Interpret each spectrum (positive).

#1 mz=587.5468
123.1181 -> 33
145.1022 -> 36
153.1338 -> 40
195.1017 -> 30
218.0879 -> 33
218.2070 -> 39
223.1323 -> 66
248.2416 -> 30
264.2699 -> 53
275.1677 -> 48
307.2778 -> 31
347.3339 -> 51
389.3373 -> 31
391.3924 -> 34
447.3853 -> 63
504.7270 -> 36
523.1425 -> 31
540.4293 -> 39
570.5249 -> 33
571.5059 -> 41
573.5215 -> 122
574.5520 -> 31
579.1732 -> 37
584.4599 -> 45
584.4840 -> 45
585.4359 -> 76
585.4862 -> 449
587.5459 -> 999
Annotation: Ion formula probably C36H72N2NaO2+. This ion alone may not settle the call. Eluted at 807 s.

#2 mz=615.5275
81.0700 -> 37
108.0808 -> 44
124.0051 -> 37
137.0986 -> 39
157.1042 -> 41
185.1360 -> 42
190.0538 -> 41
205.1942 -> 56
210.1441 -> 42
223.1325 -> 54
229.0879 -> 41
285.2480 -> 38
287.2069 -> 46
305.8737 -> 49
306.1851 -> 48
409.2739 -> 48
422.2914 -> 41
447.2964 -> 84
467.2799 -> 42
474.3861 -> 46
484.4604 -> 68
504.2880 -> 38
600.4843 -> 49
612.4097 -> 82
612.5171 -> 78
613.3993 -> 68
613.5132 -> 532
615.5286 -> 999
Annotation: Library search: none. Formula: undetermined. Small ions: 108.0808 C7H10N+, 81.0700 C6H9+. Eluted at 759 s.

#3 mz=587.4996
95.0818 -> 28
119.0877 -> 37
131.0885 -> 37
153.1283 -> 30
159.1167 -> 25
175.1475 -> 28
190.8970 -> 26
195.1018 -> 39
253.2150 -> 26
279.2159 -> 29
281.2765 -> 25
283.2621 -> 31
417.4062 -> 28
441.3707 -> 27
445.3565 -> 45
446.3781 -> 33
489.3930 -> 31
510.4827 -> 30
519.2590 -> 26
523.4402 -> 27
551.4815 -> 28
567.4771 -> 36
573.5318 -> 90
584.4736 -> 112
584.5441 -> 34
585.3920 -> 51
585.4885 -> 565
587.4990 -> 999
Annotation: Ion formula probably C36H68NaO4+. A better scan would help confirm this. Eluted at 799 s.

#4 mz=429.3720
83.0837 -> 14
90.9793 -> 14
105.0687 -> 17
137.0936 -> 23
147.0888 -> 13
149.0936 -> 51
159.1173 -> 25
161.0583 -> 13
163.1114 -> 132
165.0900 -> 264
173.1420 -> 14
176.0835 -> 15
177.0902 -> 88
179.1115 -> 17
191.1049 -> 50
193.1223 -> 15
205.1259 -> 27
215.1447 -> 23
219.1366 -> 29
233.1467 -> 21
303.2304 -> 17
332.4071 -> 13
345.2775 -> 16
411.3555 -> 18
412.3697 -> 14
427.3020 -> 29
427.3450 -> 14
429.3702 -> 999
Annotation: The ion is C29H49O2+. A better scan would help confirm this. (p = 0.96). Eluted at 764 s.
Annotated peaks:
  159.1173 C12H15+
  163.1114 C11H15O+
  165.0900 C10H13O2+
  177.0902 C11H13O2+
  193.1223 C12H17O2+
  345.2775 C23H37O2+ (C6H12 lost)
  429.3702 C29H49O2+ (precursor)

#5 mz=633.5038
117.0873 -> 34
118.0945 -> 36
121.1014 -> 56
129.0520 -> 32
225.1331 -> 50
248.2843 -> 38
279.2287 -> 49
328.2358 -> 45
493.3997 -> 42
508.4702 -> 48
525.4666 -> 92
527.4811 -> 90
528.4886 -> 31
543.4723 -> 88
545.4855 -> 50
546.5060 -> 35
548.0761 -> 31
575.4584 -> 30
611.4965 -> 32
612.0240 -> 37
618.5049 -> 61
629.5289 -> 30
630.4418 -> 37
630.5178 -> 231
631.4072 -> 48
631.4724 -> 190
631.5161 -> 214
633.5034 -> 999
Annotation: Ion formula probably C37H70NaO6+. This ion alone may not settle the call. Eluted at 770 s.

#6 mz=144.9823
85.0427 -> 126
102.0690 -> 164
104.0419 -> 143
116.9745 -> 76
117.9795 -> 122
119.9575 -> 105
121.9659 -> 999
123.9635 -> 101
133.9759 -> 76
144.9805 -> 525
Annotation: Reads as inorganic or metal-containing ion. (p = 0.80). Eluted at 802 s.

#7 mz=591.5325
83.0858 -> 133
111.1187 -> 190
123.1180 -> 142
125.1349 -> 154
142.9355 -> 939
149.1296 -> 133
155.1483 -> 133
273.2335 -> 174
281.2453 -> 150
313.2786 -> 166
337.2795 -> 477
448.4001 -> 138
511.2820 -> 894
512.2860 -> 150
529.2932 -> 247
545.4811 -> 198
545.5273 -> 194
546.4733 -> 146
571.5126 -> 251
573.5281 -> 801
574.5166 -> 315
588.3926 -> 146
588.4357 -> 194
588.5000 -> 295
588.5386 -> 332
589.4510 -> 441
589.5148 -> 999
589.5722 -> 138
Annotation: The ion is C38H71O4+. A better scan would help confirm this. Some main peaks are unassigned, so the spectrum may be mixed. Eluted at 766 s.

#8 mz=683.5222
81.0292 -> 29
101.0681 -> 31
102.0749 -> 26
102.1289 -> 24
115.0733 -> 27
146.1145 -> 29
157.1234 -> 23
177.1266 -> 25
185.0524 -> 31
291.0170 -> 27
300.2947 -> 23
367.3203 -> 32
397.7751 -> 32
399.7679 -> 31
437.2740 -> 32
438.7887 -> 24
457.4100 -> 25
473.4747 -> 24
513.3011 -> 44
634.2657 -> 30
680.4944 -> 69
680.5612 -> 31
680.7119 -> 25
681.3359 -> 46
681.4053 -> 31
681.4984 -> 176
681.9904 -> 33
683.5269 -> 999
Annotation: Ion formula probably C43H71O6+. A better scan would help confirm this. Eluted at 799 s.

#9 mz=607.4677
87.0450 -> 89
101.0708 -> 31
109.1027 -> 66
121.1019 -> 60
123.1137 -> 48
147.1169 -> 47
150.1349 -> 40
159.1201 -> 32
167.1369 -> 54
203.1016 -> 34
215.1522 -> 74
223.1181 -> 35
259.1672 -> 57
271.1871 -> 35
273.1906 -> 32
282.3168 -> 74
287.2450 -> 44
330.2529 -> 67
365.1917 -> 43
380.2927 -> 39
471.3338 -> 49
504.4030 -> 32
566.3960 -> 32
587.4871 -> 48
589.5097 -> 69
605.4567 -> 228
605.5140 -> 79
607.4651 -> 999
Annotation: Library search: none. Formula: undetermined. Small ions: 147.1169 C11H15+, 101.0708 C4H9N2O+. Eluted at 797 s.

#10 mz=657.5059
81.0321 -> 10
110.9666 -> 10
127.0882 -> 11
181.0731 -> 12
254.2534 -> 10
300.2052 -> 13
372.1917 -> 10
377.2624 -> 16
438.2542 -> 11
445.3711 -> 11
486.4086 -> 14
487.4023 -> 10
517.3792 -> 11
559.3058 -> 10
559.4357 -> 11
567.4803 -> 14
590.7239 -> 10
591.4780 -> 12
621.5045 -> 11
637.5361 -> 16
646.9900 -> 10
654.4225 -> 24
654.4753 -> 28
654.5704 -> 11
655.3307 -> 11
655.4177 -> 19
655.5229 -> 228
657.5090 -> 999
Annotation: Ion formula probably C39H70NaO6+. A better scan would help confirm this. Eluted at 751 s.

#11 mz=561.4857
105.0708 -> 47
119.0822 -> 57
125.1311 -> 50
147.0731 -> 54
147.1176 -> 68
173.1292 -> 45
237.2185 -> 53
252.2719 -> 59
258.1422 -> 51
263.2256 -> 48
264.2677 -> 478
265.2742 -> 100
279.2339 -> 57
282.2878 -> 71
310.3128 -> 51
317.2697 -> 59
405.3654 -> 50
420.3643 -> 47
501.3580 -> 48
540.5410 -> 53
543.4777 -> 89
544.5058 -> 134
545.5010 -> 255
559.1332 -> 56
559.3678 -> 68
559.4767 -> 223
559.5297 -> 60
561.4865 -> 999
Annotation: Ion formula probably C36H65O4+. A better scan would help confirm this. Eluted at 795 s.

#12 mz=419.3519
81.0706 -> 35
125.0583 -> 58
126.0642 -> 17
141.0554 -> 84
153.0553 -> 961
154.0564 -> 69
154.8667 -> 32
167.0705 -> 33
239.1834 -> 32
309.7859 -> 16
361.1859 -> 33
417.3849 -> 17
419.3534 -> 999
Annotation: Ion formula probably C27H47O3+. A better scan would help confirm this. (p = 0.86). Eluted at 746 s.
Annotated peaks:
  141.0554 C7H9O3+
  153.0553 C8H9O3+
  419.3534 C27H47O3+ (precursor)

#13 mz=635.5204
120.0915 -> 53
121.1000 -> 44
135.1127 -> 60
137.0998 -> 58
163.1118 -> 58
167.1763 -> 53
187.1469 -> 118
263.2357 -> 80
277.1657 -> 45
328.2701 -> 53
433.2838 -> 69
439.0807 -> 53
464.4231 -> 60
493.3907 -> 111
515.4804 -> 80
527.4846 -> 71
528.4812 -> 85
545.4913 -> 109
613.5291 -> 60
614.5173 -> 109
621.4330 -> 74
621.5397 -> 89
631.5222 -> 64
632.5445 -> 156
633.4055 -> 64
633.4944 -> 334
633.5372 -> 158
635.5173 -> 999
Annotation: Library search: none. Formula: undetermined. Small ions: 163.1118 C11H15O+, 135.1127 C5H15N2O2+. Eluted at 801 s.

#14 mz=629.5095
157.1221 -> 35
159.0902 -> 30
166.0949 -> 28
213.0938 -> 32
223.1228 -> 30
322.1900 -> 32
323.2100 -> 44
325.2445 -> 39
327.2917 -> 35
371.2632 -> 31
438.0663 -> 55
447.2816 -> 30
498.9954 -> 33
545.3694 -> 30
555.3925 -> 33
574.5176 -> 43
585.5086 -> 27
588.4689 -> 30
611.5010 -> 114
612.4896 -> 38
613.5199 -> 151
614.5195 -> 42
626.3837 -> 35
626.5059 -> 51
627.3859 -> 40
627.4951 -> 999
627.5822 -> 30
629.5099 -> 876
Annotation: Ion formula probably C38H70NaO5+. This ion alone may not settle the call. Eluted at 803 s.

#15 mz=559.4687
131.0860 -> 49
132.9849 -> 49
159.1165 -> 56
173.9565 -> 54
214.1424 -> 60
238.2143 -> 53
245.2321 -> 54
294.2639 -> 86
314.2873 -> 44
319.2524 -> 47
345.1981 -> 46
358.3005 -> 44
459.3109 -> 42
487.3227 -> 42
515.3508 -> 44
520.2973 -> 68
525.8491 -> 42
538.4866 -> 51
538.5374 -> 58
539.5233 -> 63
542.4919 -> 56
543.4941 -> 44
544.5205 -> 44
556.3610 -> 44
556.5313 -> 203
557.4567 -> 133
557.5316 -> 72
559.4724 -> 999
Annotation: Ion formula probably C36H63O4+. A better scan would help confirm this. Eluted at 775 s.

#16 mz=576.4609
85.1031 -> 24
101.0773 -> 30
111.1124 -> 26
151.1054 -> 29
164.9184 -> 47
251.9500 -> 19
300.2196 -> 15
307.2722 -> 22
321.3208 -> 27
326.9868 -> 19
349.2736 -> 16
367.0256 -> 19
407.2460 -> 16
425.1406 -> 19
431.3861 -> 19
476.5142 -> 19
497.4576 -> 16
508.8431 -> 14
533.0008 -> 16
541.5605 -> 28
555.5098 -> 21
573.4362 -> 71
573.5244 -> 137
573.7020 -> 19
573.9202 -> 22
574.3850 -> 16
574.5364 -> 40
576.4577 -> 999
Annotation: Ion formula probably C33H63NNaO5+. This ion alone may not settle the call. Eluted at 806 s.

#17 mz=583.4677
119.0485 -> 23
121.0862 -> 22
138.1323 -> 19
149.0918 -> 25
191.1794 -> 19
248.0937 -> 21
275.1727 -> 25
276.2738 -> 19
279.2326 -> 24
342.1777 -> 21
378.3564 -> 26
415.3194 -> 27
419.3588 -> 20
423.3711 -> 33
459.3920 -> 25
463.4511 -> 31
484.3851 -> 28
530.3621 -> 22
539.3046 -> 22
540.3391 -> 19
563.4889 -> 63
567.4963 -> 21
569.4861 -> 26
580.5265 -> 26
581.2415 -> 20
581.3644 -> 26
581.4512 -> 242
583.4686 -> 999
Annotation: Ion formula probably C36H64NaO4+. This ion alone may not settle the call. Eluted at 748 s.

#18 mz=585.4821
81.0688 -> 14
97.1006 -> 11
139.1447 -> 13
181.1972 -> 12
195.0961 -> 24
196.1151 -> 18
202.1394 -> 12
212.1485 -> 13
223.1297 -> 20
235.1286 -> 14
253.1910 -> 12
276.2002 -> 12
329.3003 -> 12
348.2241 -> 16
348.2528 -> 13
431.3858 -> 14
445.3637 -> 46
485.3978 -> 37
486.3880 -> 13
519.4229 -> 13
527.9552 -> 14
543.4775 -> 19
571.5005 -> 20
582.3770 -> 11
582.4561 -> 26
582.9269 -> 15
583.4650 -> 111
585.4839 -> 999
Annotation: Ion formula probably C36H66NaO4+. This ion alone may not settle the call. Eluted at 779 s.

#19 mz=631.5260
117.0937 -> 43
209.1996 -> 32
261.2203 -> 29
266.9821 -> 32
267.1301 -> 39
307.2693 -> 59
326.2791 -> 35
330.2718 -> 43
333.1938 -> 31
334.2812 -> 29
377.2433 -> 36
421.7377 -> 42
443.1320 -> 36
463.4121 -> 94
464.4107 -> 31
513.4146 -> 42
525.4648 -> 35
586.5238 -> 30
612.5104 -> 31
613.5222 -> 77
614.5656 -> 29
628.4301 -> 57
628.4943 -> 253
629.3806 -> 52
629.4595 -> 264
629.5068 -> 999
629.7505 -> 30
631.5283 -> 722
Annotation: Ion formula probably C40H71O5+. A better scan would help confirm this. Some main peaks are unassigned, so the spectrum may be mixed. Eluted at 808 s.

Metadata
Sample origin: Mus musculus
MS platform: maXis
Method: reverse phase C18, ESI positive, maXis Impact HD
Extract: ethanol-water (9:1)
Time: 4 months
Material: feces
Antibiotics: none
Genotype: Cd8a knockout
Health: FVB NASH driven HCC, CD8ko
Strain: FVB
Treatment: high-fat diet
Title: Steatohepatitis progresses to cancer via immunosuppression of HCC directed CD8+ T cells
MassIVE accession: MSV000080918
